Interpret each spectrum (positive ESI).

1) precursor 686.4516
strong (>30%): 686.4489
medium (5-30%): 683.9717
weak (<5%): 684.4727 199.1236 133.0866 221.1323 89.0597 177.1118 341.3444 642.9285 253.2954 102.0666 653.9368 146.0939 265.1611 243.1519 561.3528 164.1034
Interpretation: Fragments with one fitting formula: 89.0597 C4H9O2+. It comes off at 478 s.

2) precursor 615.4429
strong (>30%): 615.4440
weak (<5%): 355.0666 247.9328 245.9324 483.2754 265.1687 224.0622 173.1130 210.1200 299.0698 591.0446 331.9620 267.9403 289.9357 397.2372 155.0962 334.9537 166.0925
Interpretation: Ion formula probably C32H64NaO9+. This ion alone may not settle the call. It comes off at 478 s.

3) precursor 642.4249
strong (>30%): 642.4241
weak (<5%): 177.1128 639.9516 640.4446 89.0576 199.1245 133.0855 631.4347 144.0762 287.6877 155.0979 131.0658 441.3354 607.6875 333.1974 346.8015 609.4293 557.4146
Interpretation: Fragments with one fitting formula: 144.0762 C5H10N3O2+, 133.0855 C6H13O3+. It comes off at 479 s.

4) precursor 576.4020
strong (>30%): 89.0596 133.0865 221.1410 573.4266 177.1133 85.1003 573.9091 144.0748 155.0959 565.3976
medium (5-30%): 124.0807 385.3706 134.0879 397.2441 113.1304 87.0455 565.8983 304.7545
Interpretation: Ion formula probably C30H59NO7P+. It comes off at 481 s.

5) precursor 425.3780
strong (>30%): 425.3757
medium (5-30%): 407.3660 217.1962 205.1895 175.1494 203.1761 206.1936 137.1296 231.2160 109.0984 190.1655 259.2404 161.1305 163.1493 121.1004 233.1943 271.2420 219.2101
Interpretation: Ion formula C30H49O+; adduct and structure open. It comes off at 483 s.

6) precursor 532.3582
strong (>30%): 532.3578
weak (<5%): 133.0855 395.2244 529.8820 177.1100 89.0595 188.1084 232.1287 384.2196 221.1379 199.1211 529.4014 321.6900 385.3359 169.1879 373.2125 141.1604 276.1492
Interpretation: Fragments with one fitting formula: 133.0855 C6H13O3+, 89.0595 C4H9O2+. It comes off at 485 s.

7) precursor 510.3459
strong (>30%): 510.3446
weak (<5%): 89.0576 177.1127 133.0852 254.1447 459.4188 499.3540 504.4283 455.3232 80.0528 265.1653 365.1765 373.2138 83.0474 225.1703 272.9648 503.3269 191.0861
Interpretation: Ion formula probably C25H54NO5P2+. This scan alone may not settle the call. It comes off at 485 s.

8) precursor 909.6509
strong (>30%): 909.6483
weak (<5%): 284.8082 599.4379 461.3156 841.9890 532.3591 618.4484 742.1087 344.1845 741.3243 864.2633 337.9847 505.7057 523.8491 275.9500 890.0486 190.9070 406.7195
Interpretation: Ion formula probably C46H94NaO15+. This ion alone may not settle the call. It comes off at 487 s.

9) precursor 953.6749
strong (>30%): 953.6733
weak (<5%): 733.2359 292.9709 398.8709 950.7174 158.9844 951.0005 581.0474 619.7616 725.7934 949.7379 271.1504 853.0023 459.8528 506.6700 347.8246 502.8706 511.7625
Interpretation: Ion formula C48H98NaO16+; adduct and structure open. This ion alone may not settle the call. It comes off at 488 s.

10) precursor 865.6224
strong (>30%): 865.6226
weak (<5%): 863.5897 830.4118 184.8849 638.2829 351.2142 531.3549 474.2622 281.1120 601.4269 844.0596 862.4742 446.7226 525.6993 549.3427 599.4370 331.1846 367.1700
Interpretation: Ion formula probably C44H90NaO14+. This ion alone may not settle the call. It comes off at 489 s.

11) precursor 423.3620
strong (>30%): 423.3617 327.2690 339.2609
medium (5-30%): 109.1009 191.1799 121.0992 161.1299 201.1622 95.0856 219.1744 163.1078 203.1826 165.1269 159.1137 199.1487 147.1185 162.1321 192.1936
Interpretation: Ion formula C30H47O+; adduct and structure open. It comes off at 490 s.

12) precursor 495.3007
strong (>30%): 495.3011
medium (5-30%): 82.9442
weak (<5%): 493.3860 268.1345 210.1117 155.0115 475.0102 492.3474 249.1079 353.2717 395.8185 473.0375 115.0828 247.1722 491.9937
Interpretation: Ion formula C29H45NaO3P+; adduct and structure open. This ion alone may not settle the call. It comes off at 490 s.

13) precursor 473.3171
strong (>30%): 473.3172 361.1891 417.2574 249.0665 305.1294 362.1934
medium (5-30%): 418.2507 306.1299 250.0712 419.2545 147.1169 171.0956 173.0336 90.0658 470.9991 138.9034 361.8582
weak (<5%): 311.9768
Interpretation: Ion formula probably C31H41N2O2+. This scan alone may not settle the call. It comes off at 491 s.

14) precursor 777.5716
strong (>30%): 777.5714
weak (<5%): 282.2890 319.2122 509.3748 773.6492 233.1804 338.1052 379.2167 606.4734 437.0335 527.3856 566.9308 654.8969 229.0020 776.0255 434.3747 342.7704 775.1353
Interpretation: Ion formula probably C40H82NaO12+. This ion alone may not settle the call. It comes off at 492 s.

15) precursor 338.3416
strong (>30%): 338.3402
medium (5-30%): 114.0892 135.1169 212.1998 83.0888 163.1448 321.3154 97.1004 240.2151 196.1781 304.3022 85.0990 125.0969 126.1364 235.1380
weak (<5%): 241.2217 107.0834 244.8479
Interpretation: Ion formula probably C22H44NO+. It comes off at 493 s.

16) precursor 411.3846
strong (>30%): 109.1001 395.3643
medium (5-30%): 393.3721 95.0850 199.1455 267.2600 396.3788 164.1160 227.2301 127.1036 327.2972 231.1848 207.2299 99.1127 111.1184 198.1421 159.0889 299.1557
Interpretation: Ion formula C26H51O3+; adduct and structure open. This scan alone may not settle the call. It comes off at 493 s.
Peak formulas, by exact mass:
  95.0850 = C7H11+
  109.1001 = C8H13+
  393.3721 = C26H49O2+ (H2O lost)

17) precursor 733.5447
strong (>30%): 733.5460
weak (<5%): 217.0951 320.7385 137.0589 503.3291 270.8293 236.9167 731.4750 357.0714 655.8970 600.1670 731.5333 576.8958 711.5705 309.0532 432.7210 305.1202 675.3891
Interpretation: Ion formula probably C38H78NaO11+. This ion alone may not settle the call. It comes off at 493 s.

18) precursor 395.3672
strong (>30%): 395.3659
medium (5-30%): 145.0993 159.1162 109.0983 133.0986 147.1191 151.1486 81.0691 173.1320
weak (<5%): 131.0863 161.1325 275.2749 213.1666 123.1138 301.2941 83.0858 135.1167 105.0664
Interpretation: Ion formula probably C29H47+. It comes off at 494 s.

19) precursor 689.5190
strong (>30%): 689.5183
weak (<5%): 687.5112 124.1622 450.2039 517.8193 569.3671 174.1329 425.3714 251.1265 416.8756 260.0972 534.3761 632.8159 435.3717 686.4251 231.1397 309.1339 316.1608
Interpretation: Ion formula C36H74NaO10+; adduct and structure open. This ion alone may not settle the call. It comes off at 495 s.

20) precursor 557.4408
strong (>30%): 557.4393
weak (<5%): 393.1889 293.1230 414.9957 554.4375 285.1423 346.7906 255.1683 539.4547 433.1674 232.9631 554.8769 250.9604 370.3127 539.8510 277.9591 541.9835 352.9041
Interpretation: Ion formula probably C30H62NaO7+. This ion alone may not settle the call. It comes off at 499 s.

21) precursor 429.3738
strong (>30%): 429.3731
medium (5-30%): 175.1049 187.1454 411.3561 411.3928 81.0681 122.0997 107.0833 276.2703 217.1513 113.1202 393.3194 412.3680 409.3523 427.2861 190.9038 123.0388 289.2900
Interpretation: Ion formula C29H49O2+; adduct and structure open. This scan alone may not settle the call. It comes off at 500 s.

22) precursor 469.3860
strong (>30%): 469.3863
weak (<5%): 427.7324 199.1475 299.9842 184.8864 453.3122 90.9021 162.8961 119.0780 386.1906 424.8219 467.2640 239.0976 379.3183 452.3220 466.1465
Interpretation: Ion formula probably C26H54NaO5+. This ion alone may not settle the call. It comes off at 501 s.

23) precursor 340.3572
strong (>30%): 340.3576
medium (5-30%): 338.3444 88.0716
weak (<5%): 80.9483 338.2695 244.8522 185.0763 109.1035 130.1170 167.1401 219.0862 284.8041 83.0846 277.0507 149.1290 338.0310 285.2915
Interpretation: Ion formula probably C22H46NO+. This scan alone may not settle the call. It comes off at 504 s.

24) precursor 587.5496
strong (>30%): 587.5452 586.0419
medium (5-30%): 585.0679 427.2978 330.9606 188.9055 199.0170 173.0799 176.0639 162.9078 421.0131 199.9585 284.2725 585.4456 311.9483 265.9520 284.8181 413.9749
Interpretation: Ion formula probably C36H72N2NaO2+. This ion alone may not settle the call. It comes off at 521 s.

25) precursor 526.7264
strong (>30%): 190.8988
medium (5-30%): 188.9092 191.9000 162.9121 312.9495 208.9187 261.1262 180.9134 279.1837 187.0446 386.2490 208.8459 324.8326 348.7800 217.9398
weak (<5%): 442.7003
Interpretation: Likely inorganic or metal-containing ion. It comes off at 525 s.
